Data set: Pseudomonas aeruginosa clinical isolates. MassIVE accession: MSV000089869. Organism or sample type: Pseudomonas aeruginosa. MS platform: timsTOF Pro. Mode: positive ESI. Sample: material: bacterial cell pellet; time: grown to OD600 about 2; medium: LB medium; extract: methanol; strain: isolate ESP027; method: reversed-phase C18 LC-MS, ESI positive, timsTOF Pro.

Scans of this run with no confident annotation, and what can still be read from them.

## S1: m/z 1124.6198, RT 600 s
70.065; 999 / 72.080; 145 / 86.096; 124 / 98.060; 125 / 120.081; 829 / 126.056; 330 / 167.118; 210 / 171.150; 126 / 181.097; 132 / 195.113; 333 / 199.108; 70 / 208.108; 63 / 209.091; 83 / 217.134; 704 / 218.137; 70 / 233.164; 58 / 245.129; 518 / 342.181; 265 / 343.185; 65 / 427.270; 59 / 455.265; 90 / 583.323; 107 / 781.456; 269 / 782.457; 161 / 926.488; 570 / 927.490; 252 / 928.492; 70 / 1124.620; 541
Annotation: Low-mass fragments fit 171.150 C9H19N2O+, 167.118 C9H15N2O+, 126.056 C6H8NO2+, 120.081 C8H10N+, 98.060 C5H8NO+, 86.096 C5H12N+, 72.080 C4H10N+, 70.065 C4H8N+. No confident formula. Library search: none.

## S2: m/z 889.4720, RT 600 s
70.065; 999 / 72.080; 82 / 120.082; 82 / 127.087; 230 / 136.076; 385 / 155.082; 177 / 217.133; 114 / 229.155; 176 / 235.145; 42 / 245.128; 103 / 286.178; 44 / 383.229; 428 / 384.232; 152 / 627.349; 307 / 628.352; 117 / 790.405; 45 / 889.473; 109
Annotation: Low-mass fragments fit 155.082 C7H11N2O2+, 136.076 C8H10NO+, 127.087 C6H11N2O+, 72.080 C4H10N+, 70.065 C4H8N+. No confident formula. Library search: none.

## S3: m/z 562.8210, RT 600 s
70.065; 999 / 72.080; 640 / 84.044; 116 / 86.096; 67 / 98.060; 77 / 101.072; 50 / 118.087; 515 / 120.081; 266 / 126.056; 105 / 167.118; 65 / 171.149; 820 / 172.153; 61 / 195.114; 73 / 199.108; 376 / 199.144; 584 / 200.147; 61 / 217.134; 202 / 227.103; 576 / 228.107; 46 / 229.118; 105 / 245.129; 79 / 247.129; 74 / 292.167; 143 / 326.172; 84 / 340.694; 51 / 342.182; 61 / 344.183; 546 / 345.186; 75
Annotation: Low-mass fragments fit 171.149 C9H19N2O+, 167.118 C9H15N2O+, 126.056 C6H8NO2+, 120.081 C8H10N+, 118.087 C5H12NO2+, 101.072 C4H9N2O+, 98.060 C5H8NO+, 86.096 C5H12N+, 84.044 C4H6NO+, 72.080 C4H10N+, 70.065 C4H8N+. No confident formula. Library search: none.

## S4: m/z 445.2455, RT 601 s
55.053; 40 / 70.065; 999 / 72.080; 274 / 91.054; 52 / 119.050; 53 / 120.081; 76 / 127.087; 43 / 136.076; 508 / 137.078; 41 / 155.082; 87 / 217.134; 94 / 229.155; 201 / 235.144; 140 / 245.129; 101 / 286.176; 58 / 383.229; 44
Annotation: Low-mass fragments fit 155.082 C7H11N2O2+, 136.076 C8H10NO+, 120.081 C8H10N+, 91.054 C7H7+, 72.080 C4H10N+, 70.065 C4H8N+. Tentative formulas, best first: C23H33N4O5+ 0.13. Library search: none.

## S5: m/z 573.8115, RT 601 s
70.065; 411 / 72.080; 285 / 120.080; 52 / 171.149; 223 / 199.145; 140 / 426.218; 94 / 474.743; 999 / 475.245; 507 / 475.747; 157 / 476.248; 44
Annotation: Low-mass fragments fit 171.149 C9H19N2O+, 120.080 C8H10N+, 72.080 C4H10N+, 70.065 C4H8N+. No confident formula. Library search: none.

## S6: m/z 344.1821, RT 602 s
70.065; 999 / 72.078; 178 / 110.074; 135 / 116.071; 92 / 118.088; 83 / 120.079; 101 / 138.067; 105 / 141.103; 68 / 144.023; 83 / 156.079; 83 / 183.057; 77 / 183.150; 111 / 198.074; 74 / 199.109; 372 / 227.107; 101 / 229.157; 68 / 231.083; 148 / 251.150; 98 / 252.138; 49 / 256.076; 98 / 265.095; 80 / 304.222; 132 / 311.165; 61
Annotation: Tentative composition C15H26N3O6+.
Possible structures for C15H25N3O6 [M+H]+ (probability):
- Pro-Glu-Val, CC(C)C(NC(=O)C(CCC(=O)O)NC(=O)C1CCCN1)C(=O)O: 15%
- Glu-Pro-Val, CC(C)C(NC(=O)C1CCCN1C(=O)C(N)CCC(=O)O)C(=O)O: 4%
- CC(C)C(NC(=O)C(NC(=O)C1CCCN1)C(C)C(=O)O)C(=O)O (in silico): 3%
- COC(=O)CC(NC(=O)C1CCCN1)C(=O)NC(C(=O)O)C(C)C (in silico): 3%
- none of these: 75%
Assigned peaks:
- 70.065 C4H8N+
- 116.071 C5H10NO2+
- 138.067 C8H10O2+•
- 141.103 C7H13N2O+
- 183.150 C10H19N2O+
- 199.109 C9H15N2O3+

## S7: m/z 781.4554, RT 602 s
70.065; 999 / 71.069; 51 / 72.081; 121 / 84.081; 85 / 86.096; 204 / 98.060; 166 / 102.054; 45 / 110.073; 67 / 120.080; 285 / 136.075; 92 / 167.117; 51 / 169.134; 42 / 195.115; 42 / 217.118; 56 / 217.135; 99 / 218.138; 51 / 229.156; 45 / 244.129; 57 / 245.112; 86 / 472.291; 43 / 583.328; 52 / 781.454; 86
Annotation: Low-mass fragments fit 120.080 C8H10N+, 98.060 C5H8NO+, 84.081 C5H10N+, 72.081 C4H10N+, 70.065 C4H8N+. No confident formula. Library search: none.

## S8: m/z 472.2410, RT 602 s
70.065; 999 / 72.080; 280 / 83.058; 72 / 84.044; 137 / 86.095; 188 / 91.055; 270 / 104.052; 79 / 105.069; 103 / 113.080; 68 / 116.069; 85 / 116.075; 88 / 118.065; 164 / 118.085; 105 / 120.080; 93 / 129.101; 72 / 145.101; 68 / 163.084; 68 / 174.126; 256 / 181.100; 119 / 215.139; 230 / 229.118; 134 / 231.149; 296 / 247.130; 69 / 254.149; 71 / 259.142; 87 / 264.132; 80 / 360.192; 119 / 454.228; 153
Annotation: Low-mass fragments fit 145.101 C11H13+, 118.065 C8H8N+, 105.069 C8H9+, 91.055 C7H7+, 84.044 C4H6NO+, 72.080 C4H10N+, 70.065 C4H8N+. No confident formula. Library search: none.

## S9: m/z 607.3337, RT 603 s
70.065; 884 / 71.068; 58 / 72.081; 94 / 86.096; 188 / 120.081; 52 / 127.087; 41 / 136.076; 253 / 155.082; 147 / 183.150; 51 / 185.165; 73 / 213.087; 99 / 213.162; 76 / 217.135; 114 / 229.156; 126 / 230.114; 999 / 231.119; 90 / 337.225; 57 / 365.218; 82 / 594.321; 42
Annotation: Low-mass fragments fit 155.082 C7H11N2O2+, 136.076 C8H10NO+, 120.081 C8H10N+, 86.096 C5H12N+, 72.081 C4H10N+, 70.065 C4H8N+. No confident formula. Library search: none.

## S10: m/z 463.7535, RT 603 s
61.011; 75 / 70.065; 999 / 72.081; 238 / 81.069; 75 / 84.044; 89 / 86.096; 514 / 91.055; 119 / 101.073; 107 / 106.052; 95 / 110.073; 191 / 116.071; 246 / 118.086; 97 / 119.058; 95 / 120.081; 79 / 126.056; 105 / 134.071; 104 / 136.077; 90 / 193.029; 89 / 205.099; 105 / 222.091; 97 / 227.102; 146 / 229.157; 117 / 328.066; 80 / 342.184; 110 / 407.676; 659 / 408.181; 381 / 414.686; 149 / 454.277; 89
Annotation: Low-mass fragments fit 126.056 C6H8NO2+, 120.081 C8H10N+, 118.086 C5H12NO2+, 116.071 C5H10NO2+, 91.055 C7H7+, 86.096 C5H12N+, 72.081 C4H10N+, 70.065 C4H8N+. No confident formula. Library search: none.

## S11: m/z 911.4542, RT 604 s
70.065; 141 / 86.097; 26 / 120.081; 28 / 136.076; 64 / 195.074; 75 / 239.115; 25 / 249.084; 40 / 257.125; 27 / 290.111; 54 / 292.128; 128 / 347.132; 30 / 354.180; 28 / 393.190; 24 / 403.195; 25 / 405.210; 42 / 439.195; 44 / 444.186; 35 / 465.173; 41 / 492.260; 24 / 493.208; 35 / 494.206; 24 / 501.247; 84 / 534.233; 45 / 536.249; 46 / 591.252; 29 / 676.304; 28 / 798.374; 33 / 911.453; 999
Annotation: Low-mass fragments fit 136.076 C8H10NO+, 120.081 C8H10N+, 86.097 C5H12N+, 70.065 C4H8N+. No confident formula. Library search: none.

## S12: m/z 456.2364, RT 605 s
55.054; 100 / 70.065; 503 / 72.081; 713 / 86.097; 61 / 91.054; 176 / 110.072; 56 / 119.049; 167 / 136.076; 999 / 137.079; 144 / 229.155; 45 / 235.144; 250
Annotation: Low-mass fragments fit 136.076 C8H10NO+, 91.054 C7H7+, 86.097 C5H12N+, 72.081 C4H10N+, 70.065 C4H8N+, 55.054 C4H7+. No confident formula. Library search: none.

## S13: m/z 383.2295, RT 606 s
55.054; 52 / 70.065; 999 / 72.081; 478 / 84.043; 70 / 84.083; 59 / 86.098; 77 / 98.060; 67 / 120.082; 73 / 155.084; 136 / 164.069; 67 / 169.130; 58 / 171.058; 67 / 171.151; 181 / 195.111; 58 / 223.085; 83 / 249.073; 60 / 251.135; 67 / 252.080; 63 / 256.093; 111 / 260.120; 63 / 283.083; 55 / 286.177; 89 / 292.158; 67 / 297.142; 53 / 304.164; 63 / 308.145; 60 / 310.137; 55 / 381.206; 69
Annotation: Tentative composition C18H31N4O5+. A better scan would help confirm this.
Possible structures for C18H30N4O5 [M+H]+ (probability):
- Ala-Val-Pro-Pro, CC(N)C(=O)NC(C(=O)N1CCCC1C(=O)N1CCCC1C(=O)O)C(C)C: 7%
- CC(NC(=O)C(N)C(C)C)C(=O)N1CCCC1C(=O)N1CCCC1C(=O)O (in silico): 6%
- CC(NC(=O)C1CCCN1C(=O)C(N)C(C)C)C(=O)N1CCCC1C(=O)O (in silico): 4%
- none of these: 83%
Assigned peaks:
- 55.054 C4H7+
- 70.065 C4H8N+
- 72.081 C4H10N+
- 98.060 C5H8NO+
- 120.082 C8H10N+
- 251.135 C8H19N4O5+
- 256.093 C10H14N3O5+
- 286.177 C13H24N3O4+

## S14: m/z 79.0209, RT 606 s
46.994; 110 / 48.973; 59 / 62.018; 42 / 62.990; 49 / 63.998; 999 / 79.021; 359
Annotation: [M+H]+ of C2H6OS, probably Dimethyl sulfoxide, C[S+](C)[O-].
Possible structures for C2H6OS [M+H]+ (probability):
- Dimethyl sulfoxide, C[S+](C)[O-]: 78%
- none of these: 22%
Assigned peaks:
- 62.990 CH3OS+
- 79.021 C2H7OS+ precursor

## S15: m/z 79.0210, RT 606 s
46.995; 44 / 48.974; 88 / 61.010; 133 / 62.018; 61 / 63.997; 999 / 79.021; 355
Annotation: [M+H]+ of C2H6OS, probably Dimethyl sulfoxide, C[S+](C)[O-].
Possible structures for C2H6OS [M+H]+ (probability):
- Dimethyl sulfoxide, C[S+](C)[O-]: 78%
- none of these: 22%
Assigned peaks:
- 46.995 CH3S+
- 48.974 HOS+
- 61.010 C2H5S+
- 79.021 C2H7OS+ precursor

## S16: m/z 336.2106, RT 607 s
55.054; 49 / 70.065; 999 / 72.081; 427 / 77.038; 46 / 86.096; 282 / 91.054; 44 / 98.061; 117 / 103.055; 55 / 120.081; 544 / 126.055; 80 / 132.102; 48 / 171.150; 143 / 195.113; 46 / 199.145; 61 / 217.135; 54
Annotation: Low-mass fragments fit 171.150 C9H19N2O+, 120.081 C8H10N+, 103.055 C8H7+, 86.096 C5H12N+, 72.081 C4H10N+, 70.065 C4H8N+. Tentative formulas, best first: C18H30N3OS+ 0.28. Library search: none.

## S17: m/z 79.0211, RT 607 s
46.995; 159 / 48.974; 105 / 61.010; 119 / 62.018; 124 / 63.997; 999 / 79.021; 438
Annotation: [M+H]+ of C2H6OS, probably Dimethyl sulfoxide, C[S+](C)[O-].
Possible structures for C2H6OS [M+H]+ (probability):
- Dimethyl sulfoxide, C[S+](C)[O-]: 78%
- none of these: 22%
Assigned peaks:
- 46.995 CH3S+
- 48.974 HOS+
- 61.010 C2H5S+
- 79.021 C2H7OS+ precursor

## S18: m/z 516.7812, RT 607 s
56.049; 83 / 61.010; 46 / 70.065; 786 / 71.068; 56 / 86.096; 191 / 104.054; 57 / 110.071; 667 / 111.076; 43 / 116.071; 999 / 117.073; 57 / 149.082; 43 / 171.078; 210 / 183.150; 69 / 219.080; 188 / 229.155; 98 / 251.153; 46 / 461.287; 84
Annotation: Low-mass fragments fit 116.071 C5H10NO2+, 110.071 C5H8N3+, 86.096 C5H12N+, 70.065 C4H8N+, 56.049 C3H6N+. No confident formula. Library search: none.

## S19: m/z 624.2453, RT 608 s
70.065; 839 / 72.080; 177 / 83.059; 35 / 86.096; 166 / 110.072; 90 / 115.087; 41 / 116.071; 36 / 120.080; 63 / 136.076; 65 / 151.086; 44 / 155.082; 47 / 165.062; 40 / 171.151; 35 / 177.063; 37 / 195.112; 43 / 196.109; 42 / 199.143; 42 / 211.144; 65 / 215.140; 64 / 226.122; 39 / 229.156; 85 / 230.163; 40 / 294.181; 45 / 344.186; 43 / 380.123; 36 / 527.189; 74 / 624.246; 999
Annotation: Ion C29H39N5NaO7S+, likely [M+Na]+ of C29H39N5O7S; structure open. Another ion of the same compound would help confirm this.
Assigned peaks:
- 70.065 C4H8N+
- 72.080 C4H10N+
- 83.059 C2H8N2Na+
- 86.096 C5H12N+
- 110.072 C5H8N3+
- 115.087 C5H11N2O+
- 116.071 C5H10NO2+
- 120.080 C8H10N+
- 136.076 C8H10NO+
- 151.086 C8H11N2O+
- 155.082 C7H11N2O2+
- 177.063 C7H10N2NaO2+
- 195.112 C10H15N2O2+
- 211.144 C11H19N2O2+
- 215.140 C13H20NaO+
- 229.156 C14H22NaO+
- 230.163 C12H21N3Na+
- 294.181 C15H24N3O3+
- 624.246 C29H39N5NaO7S+ precursor
